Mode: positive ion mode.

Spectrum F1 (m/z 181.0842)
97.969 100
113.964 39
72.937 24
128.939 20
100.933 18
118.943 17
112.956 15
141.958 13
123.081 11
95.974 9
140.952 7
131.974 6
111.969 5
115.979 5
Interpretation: Reads as inorganic or metal-containing ion. Confidence 0.80. RT = 13.4 min

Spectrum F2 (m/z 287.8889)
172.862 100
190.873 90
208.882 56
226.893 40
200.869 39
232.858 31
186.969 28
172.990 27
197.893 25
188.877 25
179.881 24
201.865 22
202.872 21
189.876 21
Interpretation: Reads as inorganic or metal-containing ion. Confidence 0.80. RT = 13.4 min

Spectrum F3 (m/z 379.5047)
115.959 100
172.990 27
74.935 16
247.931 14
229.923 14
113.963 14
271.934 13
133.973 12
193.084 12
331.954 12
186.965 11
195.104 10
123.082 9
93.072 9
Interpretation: Reads as inorganic or metal-containing ion. Confidence 0.65. RT = 13.4 min

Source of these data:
Source given for the study: food metagenome
Mass spectrometer: maXis
Study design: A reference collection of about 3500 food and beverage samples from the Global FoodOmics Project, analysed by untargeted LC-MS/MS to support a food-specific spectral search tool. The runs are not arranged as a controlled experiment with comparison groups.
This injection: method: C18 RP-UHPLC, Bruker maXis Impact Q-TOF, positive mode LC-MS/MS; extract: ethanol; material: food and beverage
Data set: Global Foodomics dataset 3500
Keywords: food
